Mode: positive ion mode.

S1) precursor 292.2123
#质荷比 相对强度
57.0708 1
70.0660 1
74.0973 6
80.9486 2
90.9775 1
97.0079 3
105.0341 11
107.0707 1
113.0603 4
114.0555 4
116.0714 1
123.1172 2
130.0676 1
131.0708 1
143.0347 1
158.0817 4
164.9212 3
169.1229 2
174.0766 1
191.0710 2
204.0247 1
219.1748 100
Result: Ion formula C14H30NO5+; adduct and structure open. This ion alone may not settle the call. Some main peaks are unassigned, so the spectrum may be mixed. RT = 0.9 min Collision energy 27.5.

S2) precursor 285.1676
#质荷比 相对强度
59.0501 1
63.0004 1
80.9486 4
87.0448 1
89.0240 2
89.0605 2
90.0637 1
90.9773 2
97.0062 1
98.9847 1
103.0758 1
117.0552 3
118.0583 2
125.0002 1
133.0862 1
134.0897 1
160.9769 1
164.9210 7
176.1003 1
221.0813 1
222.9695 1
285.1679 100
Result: Best ion formula, uncertain: C13H26NaO5+. This ion alone may not settle the call. RT = 0.9 min Collision energy 27.5.

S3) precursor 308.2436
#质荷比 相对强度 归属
57.0708 13 C4H9+
58.0661 22
59.0500 14 C3H7O+
65.9568 100
81.0706 20 C6H9+
89.0604 31 C4H9O2+
93.0706 21 C7H9+
97.0077 35
99.0811 70 C6H11O+
101.0604 100 C5H9O2+
114.0555 36
115.0761 18 C6H11O2+
128.0883 41
132.0660 53
147.1019 33 C7H15O3+
151.0966 26 C6H15O4+
158.0622 53
159.1019 25 C8H15O3+
160.0973 72 C7H14NO3+
164.9211 36
204.1043 37
219.1745 42 C15H23O+ (H11NO4 lost)
Result: Best ion formula, uncertain: C15H34NO5+. Confidence 0.56. RT = 0.9 min Collision energy 27.5.

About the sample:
Sample origin: Homo sapiens
Mass spectrometer: Thermo Q Exactive Orbitrap
Time: day 6
Strain: TERT-hWA
Extract: hexane phase
Treatment: adipogenic differentiation cocktail
Material: Adipocyte spheroids
Method: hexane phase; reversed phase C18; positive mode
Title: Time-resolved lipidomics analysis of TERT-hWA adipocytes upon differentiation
